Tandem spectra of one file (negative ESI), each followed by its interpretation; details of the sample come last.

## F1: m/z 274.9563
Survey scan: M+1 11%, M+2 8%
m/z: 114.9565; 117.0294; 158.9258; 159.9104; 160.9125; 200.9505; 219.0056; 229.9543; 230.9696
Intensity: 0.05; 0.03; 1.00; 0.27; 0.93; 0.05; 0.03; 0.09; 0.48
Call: Reads as inorganic or metal-containing ion. Elutes at 563 s. CE 35.

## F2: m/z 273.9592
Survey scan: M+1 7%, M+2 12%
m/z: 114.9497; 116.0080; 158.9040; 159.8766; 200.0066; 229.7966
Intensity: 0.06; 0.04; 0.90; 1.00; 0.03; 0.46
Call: Reads as inorganic or metal-containing ion. Elutes at 563 s. CE 35.

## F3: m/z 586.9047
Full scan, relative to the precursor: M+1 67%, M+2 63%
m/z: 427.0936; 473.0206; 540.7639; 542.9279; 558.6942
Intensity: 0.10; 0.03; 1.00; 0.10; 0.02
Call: Reads as inorganic or metal-containing ion. Elutes at 565 s. CE 35.

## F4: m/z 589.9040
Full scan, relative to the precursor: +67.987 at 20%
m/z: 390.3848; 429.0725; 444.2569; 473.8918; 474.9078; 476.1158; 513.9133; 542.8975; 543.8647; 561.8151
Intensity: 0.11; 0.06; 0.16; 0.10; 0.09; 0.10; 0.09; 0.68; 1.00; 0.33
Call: Reads as inorganic or metal-containing ion. Elutes at 576 s. CE 35.

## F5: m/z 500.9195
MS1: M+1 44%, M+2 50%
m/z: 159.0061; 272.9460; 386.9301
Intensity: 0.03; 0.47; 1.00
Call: Reads as inorganic or metal-containing ion. A better scan would help confirm this. Elutes at 591 s. CE 35.

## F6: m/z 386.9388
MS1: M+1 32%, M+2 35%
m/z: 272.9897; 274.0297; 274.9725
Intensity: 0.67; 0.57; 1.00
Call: Reads as inorganic or metal-containing ion. A better scan would help confirm this. Elutes at 561 s. CE 35.

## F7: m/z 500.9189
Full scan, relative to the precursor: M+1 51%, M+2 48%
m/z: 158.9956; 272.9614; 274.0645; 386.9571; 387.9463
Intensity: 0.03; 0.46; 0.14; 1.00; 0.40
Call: Reads as inorganic or metal-containing ion. Elutes at 560 s. CE 35.

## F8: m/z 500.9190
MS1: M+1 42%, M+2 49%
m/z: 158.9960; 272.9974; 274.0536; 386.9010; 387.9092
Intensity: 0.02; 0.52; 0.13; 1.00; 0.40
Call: Reads as inorganic or metal-containing ion. A better scan would help confirm this. Elutes at 562 s. CE 35.

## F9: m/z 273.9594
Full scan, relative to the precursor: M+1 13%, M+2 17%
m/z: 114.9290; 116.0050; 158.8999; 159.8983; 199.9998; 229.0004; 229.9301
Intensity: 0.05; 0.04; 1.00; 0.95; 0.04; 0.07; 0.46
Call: Reads as inorganic or metal-containing ion. Elutes at 596 s. CE 35.

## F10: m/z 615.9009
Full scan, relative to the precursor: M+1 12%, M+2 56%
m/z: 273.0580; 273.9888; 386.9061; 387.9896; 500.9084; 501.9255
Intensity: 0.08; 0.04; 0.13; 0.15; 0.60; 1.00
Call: Reads as inorganic or metal-containing ion. Elutes at 573 s. CE 35.

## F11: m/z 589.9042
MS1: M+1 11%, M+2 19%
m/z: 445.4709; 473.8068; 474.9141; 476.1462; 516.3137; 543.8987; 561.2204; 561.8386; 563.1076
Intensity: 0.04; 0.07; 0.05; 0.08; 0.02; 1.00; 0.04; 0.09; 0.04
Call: Reads as inorganic or metal-containing ion. Elutes at 577 s. CE 35.

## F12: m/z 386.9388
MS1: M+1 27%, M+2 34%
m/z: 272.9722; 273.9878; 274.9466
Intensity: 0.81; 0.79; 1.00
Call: Reads as inorganic or metal-containing ion. Elutes at 559 s. CE 35.

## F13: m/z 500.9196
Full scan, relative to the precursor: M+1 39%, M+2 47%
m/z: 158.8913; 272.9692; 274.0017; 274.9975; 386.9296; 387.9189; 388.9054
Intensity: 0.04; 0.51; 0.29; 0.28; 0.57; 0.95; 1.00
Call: Reads as inorganic or metal-containing ion. Elutes at 595 s. CE 35.

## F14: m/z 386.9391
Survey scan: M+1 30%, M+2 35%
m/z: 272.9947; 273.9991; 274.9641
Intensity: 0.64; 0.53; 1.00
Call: Reads as inorganic or metal-containing ion. A better scan would help confirm this. Elutes at 593 s. CE 35.

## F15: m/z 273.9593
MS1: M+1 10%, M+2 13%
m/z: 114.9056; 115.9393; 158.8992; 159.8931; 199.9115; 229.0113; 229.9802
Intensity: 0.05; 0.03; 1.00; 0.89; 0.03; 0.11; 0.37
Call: Reads as inorganic or metal-containing ion. Elutes at 599 s. CE 35.

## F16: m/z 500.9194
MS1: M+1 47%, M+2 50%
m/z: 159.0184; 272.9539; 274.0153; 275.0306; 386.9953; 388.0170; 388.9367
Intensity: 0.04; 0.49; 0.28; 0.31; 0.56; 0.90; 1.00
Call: Reads as inorganic or metal-containing ion. A better scan would help confirm this. Elutes at 597 s. CE 35.

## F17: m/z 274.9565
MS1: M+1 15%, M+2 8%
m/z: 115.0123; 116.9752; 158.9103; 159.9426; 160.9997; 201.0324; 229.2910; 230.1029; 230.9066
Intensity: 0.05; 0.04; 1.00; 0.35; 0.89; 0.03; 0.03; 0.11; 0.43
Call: Reads as inorganic or metal-containing ion. A better scan would help confirm this. Elutes at 596 s. CE 35.

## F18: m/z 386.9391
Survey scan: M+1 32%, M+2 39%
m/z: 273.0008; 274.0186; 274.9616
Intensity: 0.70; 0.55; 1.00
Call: Reads as inorganic or metal-containing ion. A better scan would help confirm this. Elutes at 594 s. CE 35.

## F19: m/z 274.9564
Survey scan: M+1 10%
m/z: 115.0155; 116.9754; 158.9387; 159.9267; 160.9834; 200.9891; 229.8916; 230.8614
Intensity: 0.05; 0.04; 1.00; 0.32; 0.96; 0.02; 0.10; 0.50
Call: Reads as inorganic or metal-containing ion. Elutes at 599 s. CE 35.

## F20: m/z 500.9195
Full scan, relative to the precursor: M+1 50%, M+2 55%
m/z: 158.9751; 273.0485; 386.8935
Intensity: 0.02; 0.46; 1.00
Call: Reads as inorganic or metal-containing ion. A better scan would help confirm this. Elutes at 594 s. CE 35.

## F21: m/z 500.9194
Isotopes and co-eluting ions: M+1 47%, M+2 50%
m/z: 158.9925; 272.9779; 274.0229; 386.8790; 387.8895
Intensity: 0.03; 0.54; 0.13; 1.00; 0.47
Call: Reads as inorganic or metal-containing ion. Elutes at 597 s. CE 35.

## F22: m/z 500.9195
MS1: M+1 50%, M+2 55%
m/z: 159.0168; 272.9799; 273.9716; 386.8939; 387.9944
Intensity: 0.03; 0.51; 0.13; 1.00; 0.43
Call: Reads as inorganic or metal-containing ion. Elutes at 594 s. CE 35.

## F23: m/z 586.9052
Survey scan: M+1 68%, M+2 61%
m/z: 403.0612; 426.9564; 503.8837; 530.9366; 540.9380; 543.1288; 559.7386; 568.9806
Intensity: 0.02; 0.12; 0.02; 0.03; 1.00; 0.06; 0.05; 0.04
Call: Reads as inorganic or metal-containing ion. Elutes at 566 s. CE 35.

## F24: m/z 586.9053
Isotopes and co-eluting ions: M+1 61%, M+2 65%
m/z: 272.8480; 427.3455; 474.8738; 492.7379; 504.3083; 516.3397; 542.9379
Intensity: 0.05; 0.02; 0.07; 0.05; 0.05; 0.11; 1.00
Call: Reads as inorganic or metal-containing ion. Elutes at 597 s. CE 35.

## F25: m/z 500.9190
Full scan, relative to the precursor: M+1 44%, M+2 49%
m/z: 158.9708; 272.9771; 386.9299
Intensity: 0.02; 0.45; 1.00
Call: Reads as inorganic or metal-containing ion. Elutes at 560 s. CE 35.

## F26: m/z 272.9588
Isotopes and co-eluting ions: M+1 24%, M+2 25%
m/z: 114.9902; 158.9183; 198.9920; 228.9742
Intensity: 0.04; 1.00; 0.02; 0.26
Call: Reads as inorganic or metal-containing ion. Elutes at 589 s. CE 35.

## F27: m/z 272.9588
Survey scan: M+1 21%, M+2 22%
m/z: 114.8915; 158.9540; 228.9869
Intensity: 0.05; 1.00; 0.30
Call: Reads as inorganic or metal-containing ion. Elutes at 591 s. CE 35.

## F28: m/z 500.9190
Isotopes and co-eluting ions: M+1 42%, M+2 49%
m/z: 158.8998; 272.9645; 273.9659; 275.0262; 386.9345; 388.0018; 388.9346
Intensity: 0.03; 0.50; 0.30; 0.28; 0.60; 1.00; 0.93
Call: Reads as inorganic or metal-containing ion. Elutes at 562 s. CE 35.

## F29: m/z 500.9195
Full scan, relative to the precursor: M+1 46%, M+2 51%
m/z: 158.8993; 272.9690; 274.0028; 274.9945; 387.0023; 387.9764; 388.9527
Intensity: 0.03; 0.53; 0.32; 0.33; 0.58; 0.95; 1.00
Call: Reads as inorganic or metal-containing ion. Elutes at 598 s. CE 35.

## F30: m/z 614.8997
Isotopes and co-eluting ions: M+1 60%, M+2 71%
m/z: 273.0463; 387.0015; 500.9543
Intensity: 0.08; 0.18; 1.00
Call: Reads as inorganic or metal-containing ion. Elutes at 573 s. CE 35.

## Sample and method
Listed for the study as a whole: Petroselinum crispum, blank sample
Acquired on: LTQ-FT (Thermo Fisher Scientific)
Sample metadata: cultivar: Paramount; organism: Petroselinum crispum; treatment: cultivation shelf grown; tissue: root
Title: LC-MS analysis of parsley
